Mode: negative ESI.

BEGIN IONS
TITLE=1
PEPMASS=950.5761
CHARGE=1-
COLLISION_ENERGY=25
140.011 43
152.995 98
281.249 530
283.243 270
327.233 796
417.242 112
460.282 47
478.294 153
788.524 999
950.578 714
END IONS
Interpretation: [M-H]- of C51H86NO13P; a weak lead is CCC=CCC=CCC=CCC=CCC=CCC=CCCC(=O)OC(COC(=O)CCCCCCCC=CCCCCCCCC)COP(=O)(O)OCCNCC1(O)OCC(O)C(O)C1O or something close to it. Class: Glycerophospholipids. RT 8.4 min.
Chance of each structure for C51H86NO13P [M-H]-: CCC=CCC=CCC=CCC=CCC=CCC=CCCC(=O)OC(COC(=O)CCCCCCCC=CCCCCCCCC)COP(=O)(O)OCCNCC1(O)OCC(O)C(O)C1O, p=24%; CCC=CCC=CCC=CCC=CCC=CCC=CCCC(=O)OCC(COP(=O)(O)OCCNCC1(O)OCC(O)C(O)C1O)OC(=O)CCCCCCCC=CCCCCCCCC, p=18%; other, p=58%
Annotated peaks: 950.578: C51H85NO13P- precursor; 788.524: C45H75NO8P-; 478.294: C23H45NO7P-; 327.233: C22H31O2-; 283.243: C21H31-; 281.249: C18H33O2-; 152.995: C3H6O5P-; 140.011: C2H7NO4P-

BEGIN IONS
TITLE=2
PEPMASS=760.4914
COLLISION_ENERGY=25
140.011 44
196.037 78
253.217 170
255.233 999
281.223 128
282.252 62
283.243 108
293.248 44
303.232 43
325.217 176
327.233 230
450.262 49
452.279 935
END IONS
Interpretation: A weak lead: PE 36:4, C41H74NO8P, [M+Na-2H]-. Another ion of the same compound would help confirm this. RT 8.4 min.
Annotated peaks: 327.233: C22H31O2-; 325.217: C22H29O2-; 303.232: C20H31O2-; 293.248: C19H33O2-; 283.243: C21H31-; 255.233: C16H31O2-; 253.217: C16H29O2-

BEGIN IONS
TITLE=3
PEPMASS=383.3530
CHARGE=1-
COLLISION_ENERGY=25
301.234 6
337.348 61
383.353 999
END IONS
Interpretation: Tentative composition C24H47O3-. This scan alone may not settle the call. RT 8.4 min.
Annotated peaks: 383.353: C24H47O3- precursor; 337.348: C23H45O- (loss of CH2O2)

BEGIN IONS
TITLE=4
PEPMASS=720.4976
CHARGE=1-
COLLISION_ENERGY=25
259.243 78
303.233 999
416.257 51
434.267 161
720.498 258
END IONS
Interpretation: A weak lead: PE O-36:6, C41H72NO7P, [M-H]-. RT 8.4 min.
Annotated peaks: 720.498: C41H71NO7P- precursor; 434.267: C21H41NO6P-; 416.257: C21H39NO5P-; 303.233: C20H31O2-; 259.243: C19H31-

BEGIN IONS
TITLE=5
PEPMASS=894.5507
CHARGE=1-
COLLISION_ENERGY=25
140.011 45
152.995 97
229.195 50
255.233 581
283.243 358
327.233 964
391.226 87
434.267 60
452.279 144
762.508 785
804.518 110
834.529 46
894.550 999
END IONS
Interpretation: Ion C48H81NO12P-, likely [M-H]- of C48H82NO12P; structure open. Class: Glycerophospholipids. RT 8.5 min.
Annotated peaks: 894.550: C48H81NO12P- precursor; 834.529: C46H77NO10P- (loss of C2H4O2); 804.518: C45H75NO9P- (loss of C3H6O3); 762.508: C43H73NO8P-; 452.279: C21H43NO7P-; 434.267: C21H41NO6P-; 391.226: C19H36O6P-; 327.233: C22H31O2-; 283.243: C21H31-; 255.233: C16H31O2-; 229.195: C17H25-; 152.995: C3H6O5P-

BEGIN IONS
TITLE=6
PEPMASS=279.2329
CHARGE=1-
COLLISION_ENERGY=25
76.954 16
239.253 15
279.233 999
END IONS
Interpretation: Composition C18H31O2-; not identified further. Possibly formed in the source. RT 8.5 min.

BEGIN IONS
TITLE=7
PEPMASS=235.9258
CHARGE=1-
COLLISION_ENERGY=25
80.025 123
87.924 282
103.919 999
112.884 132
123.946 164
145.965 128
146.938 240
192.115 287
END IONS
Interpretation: Reads as inorganic or metal-containing ion. RT 8.5 min.

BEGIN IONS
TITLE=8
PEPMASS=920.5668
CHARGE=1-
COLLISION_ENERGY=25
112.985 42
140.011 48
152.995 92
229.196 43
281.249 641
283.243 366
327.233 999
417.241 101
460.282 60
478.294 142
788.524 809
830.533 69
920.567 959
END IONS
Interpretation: Tentative composition C50H83NO12P-. RT 8.5 min.
Annotated peaks: 920.567: C50H83NO12P- precursor; 830.533: C47H77NO9P- (loss of C3H6O3); 788.524: C45H75NO8P-; 478.294: C23H45NO7P-; 460.282: C23H43NO6P-; 417.241: C21H38O6P-; 327.233: C22H31O2-; 283.243: C21H31-; 281.249: C18H33O2-; 229.196: C17H25-; 152.995: C3H6O5P-; 140.011: C2H7NO4P-

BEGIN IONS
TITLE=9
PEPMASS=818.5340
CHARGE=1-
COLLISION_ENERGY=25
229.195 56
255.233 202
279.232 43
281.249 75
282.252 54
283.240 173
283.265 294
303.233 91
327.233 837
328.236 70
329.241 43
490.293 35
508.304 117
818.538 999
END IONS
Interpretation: Tentative composition C46H77NO9P-. RT 8.5 min.
Annotated peaks: 818.538: C46H77NO9P- precursor; 508.304: C24H47NO8P-; 490.293: C24H45NO7P-; 327.233: C22H31O2-; 303.233: C20H31O2-; 283.265: C18H35O2-; 281.249: C18H33O2-; 279.232: C18H31O2-; 255.233: C16H31O2-

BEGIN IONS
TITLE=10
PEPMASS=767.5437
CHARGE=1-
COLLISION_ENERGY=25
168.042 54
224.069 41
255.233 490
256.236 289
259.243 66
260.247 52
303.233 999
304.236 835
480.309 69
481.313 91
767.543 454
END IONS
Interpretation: [M-H]- of C43H78NO8P; a weak lead is CCC=CCC=CCC=CCC=CCCCCCCC(=O)OCC(COP(=O)(O)OCCN(C)C)OC(=O)CCCCCCCCCCCCCCC or something close to it. Class: Glycerophospholipids. The selected precursor is its M+1 isotope peak. RT 8.6 min.

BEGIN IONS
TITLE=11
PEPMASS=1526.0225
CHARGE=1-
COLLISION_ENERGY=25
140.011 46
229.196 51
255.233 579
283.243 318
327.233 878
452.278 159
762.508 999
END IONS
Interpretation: Composition C86H147N2O16P2-; not identified further. Class: Glycerophospholipids. Another ion of the same compound would help confirm this. RT 8.6 min.
Annotated peaks: 452.278: C21H43NO7P-; 255.233: C16H31O2-; 229.196: C17H25-; 140.011: C2H7NO4P-

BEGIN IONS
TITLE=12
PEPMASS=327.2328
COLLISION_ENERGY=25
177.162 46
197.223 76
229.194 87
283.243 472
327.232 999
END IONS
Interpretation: A weak lead: FA 22:6, C22H32O2, [M-H]-. This scan alone may not settle the call. RT 8.7 min.
Annotated peaks: 327.232: C22H31O2- precursor; 283.243: C21H31- (loss of CO2)

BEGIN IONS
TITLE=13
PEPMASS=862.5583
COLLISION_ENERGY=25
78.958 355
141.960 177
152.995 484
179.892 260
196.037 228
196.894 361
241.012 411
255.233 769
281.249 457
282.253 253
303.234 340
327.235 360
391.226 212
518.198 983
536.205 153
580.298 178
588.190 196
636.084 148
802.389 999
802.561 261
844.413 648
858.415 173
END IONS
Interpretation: Tentative composition C48H81NO10P-. Another ion of the same compound would help confirm this. The spectrum may be mixed. RT 8.7 min.

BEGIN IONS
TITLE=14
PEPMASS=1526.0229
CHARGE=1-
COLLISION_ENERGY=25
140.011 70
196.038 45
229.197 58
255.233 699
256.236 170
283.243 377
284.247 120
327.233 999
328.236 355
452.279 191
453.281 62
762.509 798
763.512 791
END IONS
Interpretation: Composition C86H147N2O16P2-; not identified further. Another ion of the same compound would help confirm this. RT 8.7 min.
Annotated peaks: 255.233: C16H31O2-; 196.038: C5H11NO5P-; 140.011: C2H7NO4P-

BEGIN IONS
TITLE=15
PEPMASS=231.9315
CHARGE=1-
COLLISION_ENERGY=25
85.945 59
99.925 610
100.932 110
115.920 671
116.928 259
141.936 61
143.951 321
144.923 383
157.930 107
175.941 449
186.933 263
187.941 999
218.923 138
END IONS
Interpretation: Reads as inorganic or metal-containing ion. RT 8.7 min.

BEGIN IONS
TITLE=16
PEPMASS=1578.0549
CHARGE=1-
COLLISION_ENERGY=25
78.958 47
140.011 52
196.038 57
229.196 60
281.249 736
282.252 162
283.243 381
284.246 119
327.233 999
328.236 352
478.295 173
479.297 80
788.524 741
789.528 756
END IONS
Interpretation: Composition C90H151N2O16P2-; not identified further. Class: Glycerophospholipids. Another ion of the same compound would help confirm this. RT 8.8 min.
Annotated peaks: 281.249: C18H33O2-; 229.196: C17H25-; 196.038: C5H11NO5P-; 140.011: C2H7NO4P-; 78.958: O3P-

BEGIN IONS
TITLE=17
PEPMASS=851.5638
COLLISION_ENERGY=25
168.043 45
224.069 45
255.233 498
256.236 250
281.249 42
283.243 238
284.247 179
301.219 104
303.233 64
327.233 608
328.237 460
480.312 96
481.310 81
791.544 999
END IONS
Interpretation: Composition C47H81NO10P-; not identified further. The selected precursor is its M+1 isotope peak. RT 8.8 min.

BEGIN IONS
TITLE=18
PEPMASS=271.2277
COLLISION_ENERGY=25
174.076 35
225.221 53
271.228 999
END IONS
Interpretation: Tentative composition C16H31O3-. This scan alone may not settle the call. RT 8.8 min.
Annotated peaks: 271.228: C16H31O3- precursor; 225.221: C15H29O- (loss of CH2O2)

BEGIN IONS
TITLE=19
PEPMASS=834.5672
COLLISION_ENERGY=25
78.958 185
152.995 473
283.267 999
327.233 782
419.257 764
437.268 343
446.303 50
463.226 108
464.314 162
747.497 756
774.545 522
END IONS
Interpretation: Composition C47H81NO9P-; not identified further. The spectrum may be mixed. RT 8.8 min.
Annotated peaks: 774.545: C45H77NO7P- (loss of C2H4O2); 747.497: C43H72O8P- (loss of C4H9NO); 464.314: C23H47NO6P-; 463.226: C25H36O6P-; 446.303: C23H45NO5P-; 437.268: C21H42O7P-; 419.257: C21H40O6P-; 327.233: C22H31O2-; 152.995: C3H6O5P-

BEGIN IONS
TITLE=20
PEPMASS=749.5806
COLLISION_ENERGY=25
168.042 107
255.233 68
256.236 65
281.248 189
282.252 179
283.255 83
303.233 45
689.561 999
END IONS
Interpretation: Ion C40H82N2O8P-, likely [M+HCOO]- of C39H81N2O6P; structure open. Class: Sphingolipids. The spectrum may be mixed. RT 8.8 min.
Annotated peaks: 689.561: C38H78N2O6P- (loss of C2H4O2); 303.233: C20H31O2-; 281.248: C18H33O2-; 255.233: C16H31O2-; 168.042: C4H11NO4P-

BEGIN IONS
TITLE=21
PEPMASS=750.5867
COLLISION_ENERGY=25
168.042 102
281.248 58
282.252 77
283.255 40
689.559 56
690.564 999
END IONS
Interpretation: Composition C40H82N2O8P-; not identified further. The selected precursor is its M+1 isotope peak. RT 8.8 min.

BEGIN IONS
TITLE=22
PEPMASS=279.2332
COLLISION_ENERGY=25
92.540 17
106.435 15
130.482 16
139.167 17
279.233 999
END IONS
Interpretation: Tentative composition C18H31O2-. This scan alone may not settle the call. RT 8.9 min.

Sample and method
MS platform: Thermo Q Exactive Plus Orbitrap
Preparation in this study: Liver lipids extracted by MTBE/methanol/water, dried under nitrogen; reversed-phase C18 UPLC; Q Exactive Plus, positive and negative ESI, MS1 200-1800, HCD MS2; LipidSearch identification.
Study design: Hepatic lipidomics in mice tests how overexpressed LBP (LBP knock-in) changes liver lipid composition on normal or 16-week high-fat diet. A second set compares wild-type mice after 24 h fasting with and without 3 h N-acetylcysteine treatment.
Run type: pooled QC
Method: negative mode, reversed phase C18
Run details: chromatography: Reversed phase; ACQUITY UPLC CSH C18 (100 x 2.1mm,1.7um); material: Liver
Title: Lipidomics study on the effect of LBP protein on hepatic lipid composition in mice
